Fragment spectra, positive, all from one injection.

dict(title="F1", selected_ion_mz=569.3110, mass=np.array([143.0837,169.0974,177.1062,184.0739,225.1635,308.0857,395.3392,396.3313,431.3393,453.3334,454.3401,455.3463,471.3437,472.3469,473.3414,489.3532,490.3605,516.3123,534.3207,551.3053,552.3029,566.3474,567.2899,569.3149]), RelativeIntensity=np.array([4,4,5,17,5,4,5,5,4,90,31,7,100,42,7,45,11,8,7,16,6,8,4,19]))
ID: C28H50NaO8S+; most likely C28H50O8S as [M+Na]+. No structure assigned. Retention 403 s.

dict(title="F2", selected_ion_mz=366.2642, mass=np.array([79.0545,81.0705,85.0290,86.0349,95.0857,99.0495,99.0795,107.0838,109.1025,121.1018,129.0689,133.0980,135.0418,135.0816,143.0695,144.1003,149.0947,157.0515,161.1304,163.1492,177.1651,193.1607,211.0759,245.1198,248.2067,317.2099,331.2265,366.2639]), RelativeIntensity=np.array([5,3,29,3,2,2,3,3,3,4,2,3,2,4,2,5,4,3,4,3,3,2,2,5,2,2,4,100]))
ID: Ion formula probably C21H36NO4+. Retention 407 s.
Peak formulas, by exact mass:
- 79.0545 = C6H7+
- 81.0705 = C6H9+
- 85.0290 = C4H5O2+
- 95.0857 = C7H11+
- 109.1025 = C8H13+
- 121.1018 = C9H13+
- 135.0816 = C9H11O+
- 163.1492 = C12H19+
- 177.1651 = C13H21+
- 193.1607 = C13H21O+
- 366.2639 = C21H36NO4+ (precursor)

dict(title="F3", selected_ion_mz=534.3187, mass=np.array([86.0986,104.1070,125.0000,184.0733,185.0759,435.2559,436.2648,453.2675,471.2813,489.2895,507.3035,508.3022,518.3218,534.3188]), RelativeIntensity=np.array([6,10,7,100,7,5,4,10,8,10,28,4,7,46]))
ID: Likely the lipid PC 18:2 (C26H48NO8P, [M+H]+). Retention 416 s.
Peak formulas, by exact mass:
- 104.1070 = C5H14NO+
- 125.0000 = C2H6O4P+
- 184.0733 = C9H12O4+•
- 436.2648 = C24H39NO4P+
- 453.2675 = C24H40NO5P+•
- 534.3188 = C26H49NO8P+ (precursor)

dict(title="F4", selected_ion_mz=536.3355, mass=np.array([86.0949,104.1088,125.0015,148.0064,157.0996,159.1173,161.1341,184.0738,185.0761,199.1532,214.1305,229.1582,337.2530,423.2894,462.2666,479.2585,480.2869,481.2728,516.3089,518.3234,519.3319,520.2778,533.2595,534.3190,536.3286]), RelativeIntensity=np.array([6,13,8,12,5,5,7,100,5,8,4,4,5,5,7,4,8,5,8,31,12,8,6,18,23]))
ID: C26H51NO8P+; most likely C26H50NO8P as [M+H]+. No structure assigned. Class: Glycerophospholipids. Retention 405 s.
Peak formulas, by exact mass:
- 159.1173 = C12H15+
- 161.1341 = C12H17+
- 184.0738 = C5H15NO4P+
- 423.2894 = C21H44O6P+

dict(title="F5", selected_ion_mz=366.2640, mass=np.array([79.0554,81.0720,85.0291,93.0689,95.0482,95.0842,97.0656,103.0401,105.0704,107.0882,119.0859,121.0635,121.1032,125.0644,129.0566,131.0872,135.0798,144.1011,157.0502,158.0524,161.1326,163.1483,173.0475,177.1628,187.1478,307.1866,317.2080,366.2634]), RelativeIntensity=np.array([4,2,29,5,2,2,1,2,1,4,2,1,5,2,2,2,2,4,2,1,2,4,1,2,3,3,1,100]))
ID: Formula candidates: C21H36NO4+, score 0.60. Under C21H36NO4+: fragment formulas: 163.1483 C12H19+, 161.1326 C12H17+, 157.0502 C7H9O4+, 131.0872 C10H11+, 119.0859 C9H11+, 105.0704 C8H9+, 103.0401 C4H7O3+, 97.0656 C6H9O+, 85.0291 C4H5O2+, 79.0554 C6H7+. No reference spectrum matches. Retention 405 s.

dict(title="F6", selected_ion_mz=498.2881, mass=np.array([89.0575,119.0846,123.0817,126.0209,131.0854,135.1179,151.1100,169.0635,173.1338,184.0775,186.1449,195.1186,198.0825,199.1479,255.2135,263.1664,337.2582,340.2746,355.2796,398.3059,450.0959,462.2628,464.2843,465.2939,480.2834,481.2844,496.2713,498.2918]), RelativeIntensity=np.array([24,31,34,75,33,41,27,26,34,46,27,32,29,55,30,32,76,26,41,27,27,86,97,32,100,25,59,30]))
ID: C26H44NO6S+; most likely C26H43NO6S as [M+H]+. No structure assigned. Retention 411 s.

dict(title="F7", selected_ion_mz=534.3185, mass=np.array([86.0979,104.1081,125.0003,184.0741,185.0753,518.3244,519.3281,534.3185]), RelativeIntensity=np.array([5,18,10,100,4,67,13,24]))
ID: Tentatively the lipid PC 18:2 (C26H48NO8P, [M+H]+). Retention 406 s.
Peak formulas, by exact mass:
- 86.0979 = C5H12N+
- 104.1081 = C5H14NO+
- 125.0003 = C2H6O4P+
- 184.0741 = C5H15NO4P+

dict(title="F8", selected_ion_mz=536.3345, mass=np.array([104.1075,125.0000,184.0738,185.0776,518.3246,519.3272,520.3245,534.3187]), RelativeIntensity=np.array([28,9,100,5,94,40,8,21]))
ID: C26H51NO8P+; most likely C26H50NO8P as [M+H]+. No structure assigned. Class: Glycerophospholipids. Retention 410 s.
Peak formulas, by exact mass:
- 104.1075 = C5H14NO+
- 125.0000 = C2H6O4P+
- 184.0738 = C5H15NO4P+
- 518.3246 = C26H49NO7P+

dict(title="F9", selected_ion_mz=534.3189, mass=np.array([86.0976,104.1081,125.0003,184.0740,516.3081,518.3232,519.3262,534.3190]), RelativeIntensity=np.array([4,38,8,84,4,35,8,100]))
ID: Tentatively the lipid PC 18:2 (C26H48NO8P, [M+H]+). Retention 413 s.
Peak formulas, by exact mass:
- 86.0976 = C5H12N+
- 104.1081 = C5H14NO+
- 125.0003 = C2H6O4P+
- 184.0740 = C5H15NO4P+
- 534.3190 = C26H49NO8P+ (precursor)

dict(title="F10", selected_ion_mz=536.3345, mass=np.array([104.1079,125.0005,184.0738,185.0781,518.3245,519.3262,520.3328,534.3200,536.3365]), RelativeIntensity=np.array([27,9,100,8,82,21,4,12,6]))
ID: C26H51NO8P+; most likely C26H50NO8P as [M+H]+. No structure assigned. Retention 407 s.
Peak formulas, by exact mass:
- 104.1079 = C5H14NO+
- 125.0005 = C2H6O4P+
- 184.0738 = C5H15NO4P+
- 518.3245 = C26H49NO7P+
- 536.3365 = C26H51NO8P+ (precursor)

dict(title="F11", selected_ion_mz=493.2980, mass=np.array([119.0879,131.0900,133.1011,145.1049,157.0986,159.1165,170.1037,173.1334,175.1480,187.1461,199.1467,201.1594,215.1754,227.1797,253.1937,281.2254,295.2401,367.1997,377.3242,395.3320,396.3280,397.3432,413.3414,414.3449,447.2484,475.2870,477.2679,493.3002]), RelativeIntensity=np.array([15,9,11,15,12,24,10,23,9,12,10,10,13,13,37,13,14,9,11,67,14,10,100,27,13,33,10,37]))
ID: Ion formula probably C28H45O5S+. A better scan would help confirm this. Retention 402 s.

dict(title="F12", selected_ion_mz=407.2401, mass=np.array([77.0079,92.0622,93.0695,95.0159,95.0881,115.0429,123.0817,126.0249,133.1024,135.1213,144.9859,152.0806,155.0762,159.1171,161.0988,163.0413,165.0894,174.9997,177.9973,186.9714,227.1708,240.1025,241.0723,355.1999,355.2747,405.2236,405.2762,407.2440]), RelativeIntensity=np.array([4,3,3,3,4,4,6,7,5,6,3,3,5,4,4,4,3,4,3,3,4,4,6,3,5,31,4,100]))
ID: Small ions: 159.1171 C12H15+, 133.1024 C10H13+, 123.0817 C8H11O+, 93.0695 C7H9+. No formula scored well. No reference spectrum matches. Retention 413 s.

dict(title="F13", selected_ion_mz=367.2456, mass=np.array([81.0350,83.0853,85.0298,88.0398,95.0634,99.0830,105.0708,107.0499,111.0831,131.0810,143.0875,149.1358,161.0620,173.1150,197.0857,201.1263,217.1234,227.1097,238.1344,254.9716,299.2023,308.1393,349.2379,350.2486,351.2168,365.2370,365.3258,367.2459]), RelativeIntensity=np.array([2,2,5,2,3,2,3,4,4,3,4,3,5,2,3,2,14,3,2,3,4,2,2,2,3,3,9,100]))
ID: Precursor loses H2O to 349.2379. Small ions: 107.0499 C7H7O+, 105.0708 C8H9+, 88.0398 C3H6NO2+, 83.0853 C6H11+. No formula scored well. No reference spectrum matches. Retention 414 s.

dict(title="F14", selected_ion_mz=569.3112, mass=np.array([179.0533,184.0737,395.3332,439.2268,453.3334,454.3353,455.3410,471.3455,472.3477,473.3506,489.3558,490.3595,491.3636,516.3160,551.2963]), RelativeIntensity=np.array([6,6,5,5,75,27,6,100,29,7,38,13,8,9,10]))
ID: C28H50NaO8S+; most likely C28H50O8S as [M+Na]+. No structure assigned. Retention 401 s.

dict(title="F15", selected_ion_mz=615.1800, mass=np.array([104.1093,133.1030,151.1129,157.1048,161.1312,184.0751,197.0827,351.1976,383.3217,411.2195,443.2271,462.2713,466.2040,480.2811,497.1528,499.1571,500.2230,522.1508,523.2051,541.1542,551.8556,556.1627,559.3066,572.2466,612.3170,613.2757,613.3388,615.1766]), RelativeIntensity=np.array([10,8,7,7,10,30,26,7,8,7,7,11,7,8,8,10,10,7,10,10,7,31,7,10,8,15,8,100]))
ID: Small ions: 151.1129 C10H15O+. No formula scored well. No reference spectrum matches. Retention 411 s.

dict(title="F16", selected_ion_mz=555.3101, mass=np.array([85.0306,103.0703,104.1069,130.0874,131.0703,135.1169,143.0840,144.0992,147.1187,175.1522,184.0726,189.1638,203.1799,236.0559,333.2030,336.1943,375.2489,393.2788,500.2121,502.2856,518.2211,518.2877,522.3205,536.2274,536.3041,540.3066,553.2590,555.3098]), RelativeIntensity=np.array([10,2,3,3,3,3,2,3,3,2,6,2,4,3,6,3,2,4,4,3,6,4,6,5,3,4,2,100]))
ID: Precursor loses C6H12O6 to 375.2489. Small ions: 135.1169 C10H15+, 130.0874 C6H12NO2+, 104.1069 C5H14NO+. No formula scored well. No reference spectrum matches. Retention 406 s.

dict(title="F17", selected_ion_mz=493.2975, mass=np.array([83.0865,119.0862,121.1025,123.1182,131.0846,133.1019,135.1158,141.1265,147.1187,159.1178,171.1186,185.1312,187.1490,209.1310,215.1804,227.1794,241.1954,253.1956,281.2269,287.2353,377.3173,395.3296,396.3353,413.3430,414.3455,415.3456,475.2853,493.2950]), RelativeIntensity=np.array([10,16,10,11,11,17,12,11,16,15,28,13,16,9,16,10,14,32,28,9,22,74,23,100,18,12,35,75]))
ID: Precursor loses SO3 to 413.3430. Small ions: 171.1186 C13H15+, 159.1178 C12H15+, 133.1019 C10H13+, 123.1182 C9H15+, 121.1025 C9H13+, 119.0862 C9H11+, 83.0865 C6H11+. No formula scored well. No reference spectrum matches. Retention 401 s.

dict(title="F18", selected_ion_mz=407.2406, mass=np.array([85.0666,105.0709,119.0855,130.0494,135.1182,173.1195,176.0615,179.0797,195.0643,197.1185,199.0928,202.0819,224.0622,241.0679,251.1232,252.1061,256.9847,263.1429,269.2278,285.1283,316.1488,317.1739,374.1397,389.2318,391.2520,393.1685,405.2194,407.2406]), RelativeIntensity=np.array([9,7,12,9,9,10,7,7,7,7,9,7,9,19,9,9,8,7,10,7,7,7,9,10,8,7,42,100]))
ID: Precursor loses H2O to 389.2318. Small ions: 135.1182 C10H15+, 119.0855 C9H11+, 105.0709 C8H9+. No formula scored well. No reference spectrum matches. Retention 412 s.

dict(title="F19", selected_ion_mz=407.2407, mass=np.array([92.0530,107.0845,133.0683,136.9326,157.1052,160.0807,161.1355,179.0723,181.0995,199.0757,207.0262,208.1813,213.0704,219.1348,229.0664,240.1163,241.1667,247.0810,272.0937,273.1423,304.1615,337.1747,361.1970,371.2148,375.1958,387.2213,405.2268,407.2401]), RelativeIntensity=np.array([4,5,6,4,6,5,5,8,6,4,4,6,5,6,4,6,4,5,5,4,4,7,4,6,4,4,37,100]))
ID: Ion formula probably C21H36NaO6+. Retention 406 s.

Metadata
Species: Mus musculus
MS platform: maXis 4G
Preparation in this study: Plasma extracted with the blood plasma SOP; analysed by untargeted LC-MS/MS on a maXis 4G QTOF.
This injection: group: germ-free mouse
Study: Nobel twin study blood plasma
